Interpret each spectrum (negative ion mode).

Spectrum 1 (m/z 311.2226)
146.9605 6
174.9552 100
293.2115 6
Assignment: Best ion formula, uncertain: C18H31O4-. Much of the strong signal is not assigned to this ion. The spectrum may be mixed. Observed at 21.9 min. CE 25.

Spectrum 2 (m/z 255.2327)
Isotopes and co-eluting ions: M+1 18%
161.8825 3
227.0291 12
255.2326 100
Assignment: Best ion formula, uncertain: C16H31O2-. A better scan would help confirm this. Observed at 21.9 min. CE 25.

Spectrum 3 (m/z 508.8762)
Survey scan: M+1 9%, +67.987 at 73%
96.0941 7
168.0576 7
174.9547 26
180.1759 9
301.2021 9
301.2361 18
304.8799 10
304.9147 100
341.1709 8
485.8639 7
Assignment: Likely inorganic or metal-containing ion. Observed at 21.9 min. CE 25.

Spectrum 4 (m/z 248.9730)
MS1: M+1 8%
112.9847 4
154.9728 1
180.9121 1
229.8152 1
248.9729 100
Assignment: Likely inorganic or metal-containing ion. Observed at 22.0 min. CE 25.

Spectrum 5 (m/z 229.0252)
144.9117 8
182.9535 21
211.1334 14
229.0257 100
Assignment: Likely inorganic or metal-containing ion. A better scan would help confirm this. The spectrum may be mixed. Observed at 22.0 min. CE 25.

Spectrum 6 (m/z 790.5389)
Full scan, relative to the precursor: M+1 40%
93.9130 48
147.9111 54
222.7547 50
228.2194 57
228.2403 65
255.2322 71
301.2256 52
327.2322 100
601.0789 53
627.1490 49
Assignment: Best ion formula, uncertain: C45H77NO8P-. Much of the strong signal is not assigned to this ion. Observed at 22.0 min. CE 25.

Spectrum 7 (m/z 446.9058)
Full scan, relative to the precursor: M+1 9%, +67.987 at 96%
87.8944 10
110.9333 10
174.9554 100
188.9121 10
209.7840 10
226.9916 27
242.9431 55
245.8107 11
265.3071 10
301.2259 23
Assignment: Likely inorganic or metal-containing ion. Observed at 22.0 min. CE 25.

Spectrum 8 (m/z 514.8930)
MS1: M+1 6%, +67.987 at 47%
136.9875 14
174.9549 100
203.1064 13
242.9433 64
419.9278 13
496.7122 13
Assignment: Likely inorganic or metal-containing ion. Observed at 22.0 min. CE 25.

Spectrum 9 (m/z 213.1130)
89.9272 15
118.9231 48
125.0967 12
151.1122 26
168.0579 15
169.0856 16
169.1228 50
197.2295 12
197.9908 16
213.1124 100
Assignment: Losses from the precursor: CO2 to 169.1228. The spectrum may be mixed. Observed at 22.0 min. CE 25.

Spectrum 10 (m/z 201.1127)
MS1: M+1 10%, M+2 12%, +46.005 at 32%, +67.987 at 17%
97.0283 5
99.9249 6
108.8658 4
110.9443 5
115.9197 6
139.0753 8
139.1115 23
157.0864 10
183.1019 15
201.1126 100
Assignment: Composition C10H17O4-; not identified further. A better scan would help confirm this. Observed at 22.0 min. CE 25.

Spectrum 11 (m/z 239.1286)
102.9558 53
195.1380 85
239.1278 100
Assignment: Composition C13H19O4-; not identified further. A better scan would help confirm this. The spectrum may be mixed. Observed at 22.0 min. CE 25.
Peak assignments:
- 239.1278 C13H19O4- precursor
- 195.1380 C12H19O2- (loss of CO2)

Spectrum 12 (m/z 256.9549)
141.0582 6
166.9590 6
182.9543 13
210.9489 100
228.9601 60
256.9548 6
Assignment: Likely inorganic or metal-containing ion. The spectrum may be mixed. Observed at 22.0 min. CE 25.

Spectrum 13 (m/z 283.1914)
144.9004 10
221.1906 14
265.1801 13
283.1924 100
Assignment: Tentatively the lipid FA 16:2;O2 (C16H28O4, [M-H]-). The spectrum may be mixed. Observed at 22.0 min. CE 25.
Peak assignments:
- 283.1924 C16H27O4- precursor
- 265.1801 C16H25O3- (loss of H2O)
- 221.1906 C15H25O- (loss of CH2O3)

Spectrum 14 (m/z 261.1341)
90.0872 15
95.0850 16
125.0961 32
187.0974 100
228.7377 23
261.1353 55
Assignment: Best ion formula, uncertain: C12H21O6-. A better scan would help confirm this. The spectrum may be mixed. Observed at 22.0 min. CE 25.
Peak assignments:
- 261.1353 C12H21O6- precursor
- 187.0974 C9H15O4- (loss of C3H6O2)
- 125.0961 C8H13O- (loss of C4H8O5)

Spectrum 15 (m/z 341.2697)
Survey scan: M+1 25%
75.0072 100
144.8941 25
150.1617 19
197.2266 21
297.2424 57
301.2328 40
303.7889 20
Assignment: Best ion formula, uncertain: C20H37O4-. A better scan would help confirm this. Much of the strong signal is not assigned to this ion. Observed at 22.0 min. CE 25.

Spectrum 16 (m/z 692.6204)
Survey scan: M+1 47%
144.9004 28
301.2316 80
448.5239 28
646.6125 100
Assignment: Composition C43H82NO5-; not identified further. Observed at 22.0 min. CE 25.

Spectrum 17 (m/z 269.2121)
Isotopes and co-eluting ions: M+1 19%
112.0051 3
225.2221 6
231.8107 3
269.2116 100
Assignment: Best ion formula, uncertain: C16H29O3-. Observed at 22.0 min. CE 25.

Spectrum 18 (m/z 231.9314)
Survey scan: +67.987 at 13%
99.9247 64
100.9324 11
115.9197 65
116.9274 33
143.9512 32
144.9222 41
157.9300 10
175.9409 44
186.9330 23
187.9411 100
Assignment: Likely inorganic or metal-containing ion. Observed at 22.0 min. CE 25.

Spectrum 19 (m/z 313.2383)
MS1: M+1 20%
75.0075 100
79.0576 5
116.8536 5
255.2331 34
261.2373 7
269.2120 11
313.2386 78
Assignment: Likely formula C18H34O4 ([M-H]-, ion C18H33O4-). Observed at 22.0 min. CE 25.

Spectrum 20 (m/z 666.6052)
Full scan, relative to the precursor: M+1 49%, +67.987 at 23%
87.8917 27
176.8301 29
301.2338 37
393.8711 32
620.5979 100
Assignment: Composition C41H80NO5-; not identified further. Much of the strong signal is not assigned to this ion. Observed at 22.0 min. CE 25.

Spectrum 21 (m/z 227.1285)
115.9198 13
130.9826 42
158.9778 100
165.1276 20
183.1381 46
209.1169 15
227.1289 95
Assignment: Composition C12H19O4-; not identified further. The spectrum may be mixed. Observed at 22.0 min. CE 25.

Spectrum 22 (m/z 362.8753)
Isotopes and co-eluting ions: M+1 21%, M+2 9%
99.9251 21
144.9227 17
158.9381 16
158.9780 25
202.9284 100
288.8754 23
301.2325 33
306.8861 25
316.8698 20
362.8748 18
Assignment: Likely inorganic or metal-containing ion. Observed at 22.0 min. CE 25.

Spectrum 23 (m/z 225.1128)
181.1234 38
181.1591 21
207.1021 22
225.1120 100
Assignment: Likely formula C12H18O4 ([M-H]-, ion C12H17O4-). A better scan would help confirm this. The spectrum may be mixed. Observed at 22.0 min. CE 25.
Peak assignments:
- 225.1120 C12H17O4- precursor
- 207.1021 C12H15O3- (loss of H2O)
- 181.1234 C11H17O2- (loss of CO2)

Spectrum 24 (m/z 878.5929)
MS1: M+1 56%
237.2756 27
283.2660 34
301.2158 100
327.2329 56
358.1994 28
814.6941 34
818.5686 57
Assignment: Composition C49H85NO10P-; not identified further. Observed at 22.1 min. CE 25.

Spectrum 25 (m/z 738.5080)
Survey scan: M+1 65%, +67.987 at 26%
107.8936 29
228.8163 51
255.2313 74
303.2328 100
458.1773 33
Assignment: Likely the lipid PE 36:4 (C41H74NO8P, [M-H]-). Observed at 22.1 min. CE 25.

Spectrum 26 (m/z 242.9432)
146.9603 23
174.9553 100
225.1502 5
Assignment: Likely inorganic or metal-containing ion. A better scan would help confirm this. The spectrum may be mixed. Observed at 22.1 min. CE 25.

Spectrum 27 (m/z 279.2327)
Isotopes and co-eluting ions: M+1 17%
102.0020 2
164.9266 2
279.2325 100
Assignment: Best ion formula, uncertain: C18H31O2-. A better scan would help confirm this. Observed at 22.1 min. CE 25.

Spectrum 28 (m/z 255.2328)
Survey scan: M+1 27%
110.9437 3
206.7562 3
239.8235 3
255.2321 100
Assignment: Best ion formula, uncertain: C16H31O2-. May be an in-source fragment. Observed at 22.1 min. CE 25.

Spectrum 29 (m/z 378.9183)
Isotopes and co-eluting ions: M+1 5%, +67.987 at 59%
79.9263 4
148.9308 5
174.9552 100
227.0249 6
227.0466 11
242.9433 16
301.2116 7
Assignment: Likely inorganic or metal-containing ion. Observed at 22.1 min. CE 25.

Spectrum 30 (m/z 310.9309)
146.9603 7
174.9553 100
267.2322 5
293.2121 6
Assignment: Likely inorganic or metal-containing ion. The spectrum may be mixed. Observed at 22.1 min. CE 25.

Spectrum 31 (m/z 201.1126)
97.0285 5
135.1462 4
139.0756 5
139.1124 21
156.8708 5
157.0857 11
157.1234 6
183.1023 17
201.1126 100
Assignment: Best ion formula, uncertain: C10H17O4-. The spectrum may be mixed. Observed at 22.1 min. CE 25.
Peak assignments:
- 201.1126 C10H17O4- precursor
- 183.1023 C10H15O3- (loss of H2O)
- 157.1234 C9H17O2- (loss of CO2)
- 139.1124 C9H15O- (loss of CH2O3)
- 139.0756 C8H11O2- (loss of C2H6O2)
- 97.0285 C5H5O2- (loss of C5H12O2)

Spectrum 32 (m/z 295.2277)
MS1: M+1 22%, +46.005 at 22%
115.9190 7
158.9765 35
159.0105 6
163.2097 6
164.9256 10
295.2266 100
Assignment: Likely inorganic or metal-containing ion. A better scan would help confirm this. Observed at 22.1 min. CE 25.

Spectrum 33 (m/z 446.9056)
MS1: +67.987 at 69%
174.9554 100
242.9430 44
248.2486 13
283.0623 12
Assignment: Likely inorganic or metal-containing ion. Observed at 22.1 min. CE 25.

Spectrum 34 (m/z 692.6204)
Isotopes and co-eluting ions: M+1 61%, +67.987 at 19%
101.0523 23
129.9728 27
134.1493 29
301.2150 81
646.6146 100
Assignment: Composition C43H82NO5-; not identified further. Observed at 22.1 min. CE 25.

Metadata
Organism: Mus musculus
MS platform: Thermo Q Exactive Plus Orbitrap
Method: negative mode, reversed phase C18
Treatment: 24 h fasting, no NAC
Genotype: wild type
Material: liver
Sample: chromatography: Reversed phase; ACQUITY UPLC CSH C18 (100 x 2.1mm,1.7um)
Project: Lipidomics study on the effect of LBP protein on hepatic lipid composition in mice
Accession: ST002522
